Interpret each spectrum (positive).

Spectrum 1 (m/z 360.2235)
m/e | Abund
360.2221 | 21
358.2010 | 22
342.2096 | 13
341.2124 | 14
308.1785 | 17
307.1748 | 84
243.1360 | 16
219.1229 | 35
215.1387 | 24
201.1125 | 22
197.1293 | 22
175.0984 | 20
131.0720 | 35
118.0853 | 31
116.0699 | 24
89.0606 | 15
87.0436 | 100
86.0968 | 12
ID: Small ions: 87.0436 C4H7O2+, 86.0968 C5H12N+. Observed at 137 s.

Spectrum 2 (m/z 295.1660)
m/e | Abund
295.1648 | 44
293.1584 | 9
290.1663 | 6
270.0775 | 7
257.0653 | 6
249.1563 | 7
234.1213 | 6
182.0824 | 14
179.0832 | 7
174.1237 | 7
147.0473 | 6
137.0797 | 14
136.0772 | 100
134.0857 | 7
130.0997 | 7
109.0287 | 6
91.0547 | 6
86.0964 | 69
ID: Likely formula C15H22N2O4 ([M+H]+, ion C15H23N2O4+). Observed at 140 s.

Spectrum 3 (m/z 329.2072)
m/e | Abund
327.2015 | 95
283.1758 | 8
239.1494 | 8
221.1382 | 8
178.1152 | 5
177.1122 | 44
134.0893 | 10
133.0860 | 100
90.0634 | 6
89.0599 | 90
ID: Small ions: 133.0860 C6H13O3+, 89.0599 C4H9O2+. Often a marker: 133.0860 (polyethylene glycol unit), 89.0599 (polyethylene glycol unit); isomers are possible. Observed at 143 s.

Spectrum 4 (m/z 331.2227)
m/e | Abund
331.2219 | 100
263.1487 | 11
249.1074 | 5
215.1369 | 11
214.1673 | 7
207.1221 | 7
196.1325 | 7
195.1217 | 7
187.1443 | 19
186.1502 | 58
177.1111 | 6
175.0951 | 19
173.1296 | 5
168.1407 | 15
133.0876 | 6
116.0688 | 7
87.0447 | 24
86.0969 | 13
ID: Ion formula probably C16H31N2O5+. The call may need more than this one scan. Observed at 139 s.

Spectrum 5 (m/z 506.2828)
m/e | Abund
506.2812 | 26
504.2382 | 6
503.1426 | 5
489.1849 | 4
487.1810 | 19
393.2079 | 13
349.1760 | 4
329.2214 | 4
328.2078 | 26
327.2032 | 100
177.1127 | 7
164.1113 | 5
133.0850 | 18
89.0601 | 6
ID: Ion formula probably C20H44NO13+. A better scan would help confirm this. Observed at 138 s.
Peak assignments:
  506.2812: C20H44NO13+ precursor
  327.2032: C17H29NO5+•
  177.1127: C8H17O4+
  89.0601: C4H9O2+

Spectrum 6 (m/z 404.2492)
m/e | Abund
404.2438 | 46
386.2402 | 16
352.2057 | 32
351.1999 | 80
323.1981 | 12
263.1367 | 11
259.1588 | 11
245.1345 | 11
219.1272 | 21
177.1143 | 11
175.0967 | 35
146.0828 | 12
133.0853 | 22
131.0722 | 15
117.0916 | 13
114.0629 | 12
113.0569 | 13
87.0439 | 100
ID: Small ions: 117.0916 C6H13O2+, 87.0439 C4H7O2+. Observed at 145 s.

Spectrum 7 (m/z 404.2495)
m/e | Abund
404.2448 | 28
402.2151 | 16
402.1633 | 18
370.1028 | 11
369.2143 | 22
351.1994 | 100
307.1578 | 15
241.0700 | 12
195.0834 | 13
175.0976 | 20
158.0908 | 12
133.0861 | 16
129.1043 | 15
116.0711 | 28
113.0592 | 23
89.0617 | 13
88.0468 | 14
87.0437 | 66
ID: Small ions: 133.0861 C6H13O3+, 116.0711 C5H10NO2+, 87.0437 C4H7O2+. Often a marker: 133.0861 (polyethylene glycol unit); isomers are possible. Observed at 144 s.

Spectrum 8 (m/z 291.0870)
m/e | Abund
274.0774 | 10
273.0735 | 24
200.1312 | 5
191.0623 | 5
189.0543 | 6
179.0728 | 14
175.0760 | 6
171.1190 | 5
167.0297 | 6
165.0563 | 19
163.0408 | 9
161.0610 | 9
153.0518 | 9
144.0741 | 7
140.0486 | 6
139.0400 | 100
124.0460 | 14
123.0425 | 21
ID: Composition C15H15O6+; not identified further. Observed at 144 s.

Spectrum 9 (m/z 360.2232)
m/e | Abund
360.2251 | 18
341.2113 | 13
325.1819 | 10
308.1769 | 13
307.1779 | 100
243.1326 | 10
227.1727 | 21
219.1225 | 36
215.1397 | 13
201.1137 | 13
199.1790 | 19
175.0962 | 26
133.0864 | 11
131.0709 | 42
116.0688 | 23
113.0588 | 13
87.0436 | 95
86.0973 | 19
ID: Small ions: 133.0864 C6H13O3+, 131.0709 C6H11O3+, 87.0436 C4H7O2+. Observed at 136 s.

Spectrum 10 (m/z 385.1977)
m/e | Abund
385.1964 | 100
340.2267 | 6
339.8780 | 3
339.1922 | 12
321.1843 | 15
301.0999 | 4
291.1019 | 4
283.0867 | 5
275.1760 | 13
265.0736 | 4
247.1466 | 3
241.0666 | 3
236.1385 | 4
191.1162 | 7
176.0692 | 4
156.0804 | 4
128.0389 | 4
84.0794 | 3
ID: Neutral losses: CH2O2 to 339.1922. Small ions: 156.0804 C11H10N+. Observed at 137 s.

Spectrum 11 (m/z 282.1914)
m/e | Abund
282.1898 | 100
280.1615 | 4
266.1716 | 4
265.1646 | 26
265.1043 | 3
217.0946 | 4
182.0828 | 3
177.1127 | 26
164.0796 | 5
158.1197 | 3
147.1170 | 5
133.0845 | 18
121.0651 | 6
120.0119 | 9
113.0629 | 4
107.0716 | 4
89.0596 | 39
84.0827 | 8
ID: Ion formula probably C12H28NO6+. Observed at 148 s.
Peak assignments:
  282.1898: C12H28NO6+ precursor
  265.1646: C12H25O6+ loss of NH3
  177.1127: C8H17O4+ loss of C4H11NO2
  147.1170: C11H15+ loss of CH13NO6
  121.0651: C8H9O+ loss of C4H19NO5
  89.0596: C4H9O2+ loss of C8H19NO4

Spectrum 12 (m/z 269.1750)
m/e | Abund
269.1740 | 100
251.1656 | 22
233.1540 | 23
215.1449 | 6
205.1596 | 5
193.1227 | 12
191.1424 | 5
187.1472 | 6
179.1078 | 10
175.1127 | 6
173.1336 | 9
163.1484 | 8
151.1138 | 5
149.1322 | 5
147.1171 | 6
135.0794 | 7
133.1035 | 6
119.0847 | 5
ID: Composition C15H25O4+; not identified further. A better scan would help confirm this. Observed at 149 s.
Peak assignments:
  269.1740: C15H25O4+ precursor
  233.1540: C15H21O2+ loss of 2 H2O
  205.1596: C14H21O+ loss of CH2O2 + H2O
  193.1227: C12H17O2+ loss of C3H8O2
  191.1424: C13H19O+ loss of C2H6O3
  175.1127: C12H15O+ loss of C3H10O3
  163.1484: C12H19+ loss of C3H6O4
  149.1322: C11H17+ loss of C4H8O4
  147.1171: C11H15+ loss of C4H10O4
  119.0847: C9H11+ loss of C6H14O4

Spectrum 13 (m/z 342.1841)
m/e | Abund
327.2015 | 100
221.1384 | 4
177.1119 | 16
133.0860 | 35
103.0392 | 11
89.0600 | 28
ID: Likely magnesium adduct ion: MgC18H28N3S+. Observed at 144 s.

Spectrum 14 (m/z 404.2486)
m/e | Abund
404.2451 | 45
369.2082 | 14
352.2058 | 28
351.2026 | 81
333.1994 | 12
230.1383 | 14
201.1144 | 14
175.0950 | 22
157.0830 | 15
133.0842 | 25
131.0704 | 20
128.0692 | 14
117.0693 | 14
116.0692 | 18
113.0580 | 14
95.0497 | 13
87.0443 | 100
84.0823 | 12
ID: Small ions: 131.0704 C6H11O3+, 95.0497 C6H7O+, 87.0443 C4H7O2+. Observed at 146 s.

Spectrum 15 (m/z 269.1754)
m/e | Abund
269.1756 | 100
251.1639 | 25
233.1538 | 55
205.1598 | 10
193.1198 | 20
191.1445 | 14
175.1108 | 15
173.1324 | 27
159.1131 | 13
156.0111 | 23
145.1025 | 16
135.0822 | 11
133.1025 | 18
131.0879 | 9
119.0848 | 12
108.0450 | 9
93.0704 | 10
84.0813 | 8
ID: Neutral losses: H2O to 251.1639, 2 H2O to 233.1538, CH2O2 + H2O to 205.1598. Small ions: 93.0704 C7H9+, 84.0813 C5H10N+. Observed at 150 s.

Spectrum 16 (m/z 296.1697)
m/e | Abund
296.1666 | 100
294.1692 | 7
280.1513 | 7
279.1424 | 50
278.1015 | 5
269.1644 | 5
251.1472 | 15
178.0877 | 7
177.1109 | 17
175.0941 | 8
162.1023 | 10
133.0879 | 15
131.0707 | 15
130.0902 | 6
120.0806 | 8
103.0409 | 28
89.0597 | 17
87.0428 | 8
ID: Neutral losses: NH3 to 279.1424, CH3NO to 251.1472. Small ions: 162.1023 C9H12N3+, 131.0707 C6H11O3+, 120.0806 C8H10N+, 89.0597 C4H9O2+. Often a marker: 120.0806 (phenylalanine immonium), 89.0597 (polyethylene glycol unit); isomers are possible. Observed at 147 s.

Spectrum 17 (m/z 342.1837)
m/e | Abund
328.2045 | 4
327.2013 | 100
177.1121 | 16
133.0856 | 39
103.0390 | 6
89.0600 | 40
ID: Likely magnesium adduct ion: MgC18H28N3S+. Observed at 143 s.

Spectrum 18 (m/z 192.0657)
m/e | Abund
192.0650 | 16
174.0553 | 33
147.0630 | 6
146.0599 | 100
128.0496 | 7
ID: [M+H]+ of C10H9NO3, probably (2-oxo-2,3-dihydro-1H-indol-3-yl)acetic acid, O=C(O)CC1C(O)=Nc2ccccc21. Likely class: Indoles and derivatives. Observed at 150 s.
Possible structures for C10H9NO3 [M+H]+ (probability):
  (2-oxo-2,3-dihydro-1H-indol-3-yl)acetic acid, O=C(O)CC1C(O)=Nc2ccccc21: 0.78
  4-hydroxy-1,2-dihydroquinoline-2-carboxylic acid, O=C(O)C1C=C(O)c2ccccc2N1: 0.03
  something else: 0.19
Peak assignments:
  192.0650: C10H10NO3+ precursor
  174.0553: C10H8NO2+ loss of H2O
  146.0599: C9H8NO+ loss of CH2O2
  128.0496: C9H6N+ loss of CH2O2 + H2O

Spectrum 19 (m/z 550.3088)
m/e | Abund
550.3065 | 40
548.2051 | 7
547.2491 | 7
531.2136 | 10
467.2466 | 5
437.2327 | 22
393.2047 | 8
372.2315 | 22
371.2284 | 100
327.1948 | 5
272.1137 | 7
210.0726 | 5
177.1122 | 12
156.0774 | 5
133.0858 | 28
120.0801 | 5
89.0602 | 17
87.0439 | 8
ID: Likely formula C22H44O14 ([M+NH4]+, ion C22H48NO14+). Likely class: Organooxygen compounds. A better scan would help confirm this. Observed at 145 s.
Possible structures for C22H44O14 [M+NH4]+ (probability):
  OCCOCCOCCOCCOCCOCCOCCOCCOC1OC(CO)C(O)C(O)C1O (in silico): 0.16
  something else: 0.84
Peak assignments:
  550.3065: C22H48NO14+ precursor
  371.2284: C16H35O9+ loss of C6H13NO5
  272.1137: C12H18NO6+
  177.1122: C8H17O4+
  133.0858: C6H13O3+
  89.0602: C4H9O2+
  87.0439: C4H7O2+

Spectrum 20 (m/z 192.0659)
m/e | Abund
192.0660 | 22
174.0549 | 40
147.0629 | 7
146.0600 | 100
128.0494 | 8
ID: [M+H]+ of C10H9NO3, probably (2-oxo-2,3-dihydro-1H-indol-3-yl)acetic acid, O=C(O)CC1C(O)=Nc2ccccc21. Likely class: Indoles and derivatives. Observed at 148 s.
Possible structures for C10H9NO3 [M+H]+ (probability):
  (2-oxo-2,3-dihydro-1H-indol-3-yl)acetic acid, O=C(O)CC1C(O)=Nc2ccccc21: 0.78
  4-hydroxy-1,2-dihydroquinoline-2-carboxylic acid, O=C(O)C1C=C(O)c2ccccc2N1: 0.03
  something else: 0.19
Peak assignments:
  192.0660: C10H10NO3+ precursor
  174.0549: C10H8NO2+ loss of H2O
  146.0600: C9H8NO+ loss of CH2O2
  128.0494: C9H6N+ loss of CH2O2 + H2O

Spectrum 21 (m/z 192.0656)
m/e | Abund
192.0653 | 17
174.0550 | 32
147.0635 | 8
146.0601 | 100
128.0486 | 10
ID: [M+H]+ of C10H9NO3, probably (2-oxo-2,3-dihydro-1H-indol-3-yl)acetic acid, O=C(O)CC1C(O)=Nc2ccccc21. Likely class: Indoles and derivatives. Observed at 148 s.
Possible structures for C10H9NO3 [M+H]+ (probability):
  (2-oxo-2,3-dihydro-1H-indol-3-yl)acetic acid, O=C(O)CC1C(O)=Nc2ccccc21: 0.78
  4-hydroxy-1,2-dihydroquinoline-2-carboxylic acid, O=C(O)C1C=C(O)c2ccccc2N1: 0.03
  something else: 0.19
Peak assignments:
  192.0653: C10H10NO3+ precursor
  174.0550: C10H8NO2+ loss of H2O
  146.0601: C9H8NO+ loss of CH2O2
  128.0486: C9H6N+ loss of CH2O2 + H2O

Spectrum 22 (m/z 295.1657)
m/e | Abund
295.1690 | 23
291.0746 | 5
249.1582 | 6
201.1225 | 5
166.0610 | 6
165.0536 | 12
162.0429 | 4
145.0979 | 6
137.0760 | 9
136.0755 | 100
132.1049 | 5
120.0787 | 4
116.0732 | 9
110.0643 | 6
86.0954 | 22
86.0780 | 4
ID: [M+H]+ of C15H22N2O4; a weak lead is H-Tyr-Ile-OH, CCC(C)C(NC(=O)C(N)Cc1ccc(O)cc1)C(=O)O or something close to it. Likely class: Carboxylic acids and derivatives. Observed at 141 s.
Possible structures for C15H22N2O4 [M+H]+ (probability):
  H-Tyr-Leu-OH, CC(C)CC(NC(=O)C(N)Cc1ccc(O)cc1)C(=O)O: 0.14
  H-Tyr-Ile-OH, CCC(C)C(NC(=O)C(N)Cc1ccc(O)cc1)C(=O)O: 0.05
  H-Leu-Tyr-OH, CC(C)CC(N)C(=O)NC(Cc1ccc(O)cc1)C(=O)O: 0.04
  something else: 0.77
Peak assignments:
  201.1225: C9H17N2O3+ loss of C6H6O
  145.0979: C6H13N2O2+ loss of C9H10O2
  136.0755: C8H10NO+ loss of C7H13NO3

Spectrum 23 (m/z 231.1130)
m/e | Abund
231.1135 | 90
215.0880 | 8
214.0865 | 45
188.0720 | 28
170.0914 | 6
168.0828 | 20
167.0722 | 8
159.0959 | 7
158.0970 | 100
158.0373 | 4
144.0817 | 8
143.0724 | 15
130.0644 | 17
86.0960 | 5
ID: [M+H]+ of C13H14N2O2, probably Tetrahydroharman-3-carboxylic acid, CC1NC(C(=O)O)Cc2c1[nH]c1ccccc21. Likely class: Harmala alkaloids. A better scan would help confirm this. Observed at 135 s.
Possible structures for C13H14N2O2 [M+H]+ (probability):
  Tetrahydroharman-3-carboxylic acid, CC1NC(C(=O)O)Cc2c1[nH]c1ccccc21: 0.80
  something else: 0.20
Peak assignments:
  231.1135: C13H15N2O2+ precursor
  214.0865: C13H12NO2+ loss of NH3
  158.0970: C11H12N+ loss of C2H3NO2
  144.0817: C10H10N+ loss of C3H5NO2
  143.0724: C10H9N+•
  130.0644: C9H8N+ indolylmethyl (quinolinium)

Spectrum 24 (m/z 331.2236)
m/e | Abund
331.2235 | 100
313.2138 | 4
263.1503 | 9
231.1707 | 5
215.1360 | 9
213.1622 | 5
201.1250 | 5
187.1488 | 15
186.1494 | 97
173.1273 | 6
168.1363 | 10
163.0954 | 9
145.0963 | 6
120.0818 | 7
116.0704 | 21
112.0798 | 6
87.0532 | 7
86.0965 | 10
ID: Ranked ion formulas (unconfirmed): C16H31N2O5+, score 0.25. Small ions: 116.0704 C5H10NO2+, 86.0965 C5H12N+. Observed at 140 s.

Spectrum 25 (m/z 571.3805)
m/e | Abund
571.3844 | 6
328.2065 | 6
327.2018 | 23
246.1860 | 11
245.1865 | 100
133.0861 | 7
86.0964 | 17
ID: Small ions: 133.0861 C6H13O3+, 86.0964 C5H12N+. Often a marker: 86.0964 (leucine or isoleucine immonium); isomers are possible. Observed at 143 s.

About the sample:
Organism or sample type: Homo sapiens
Instrument: maXis impact HD
Sample: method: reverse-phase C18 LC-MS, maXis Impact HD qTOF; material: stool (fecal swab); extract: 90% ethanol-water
Study: American Gut Phase 1 - Metabolomics
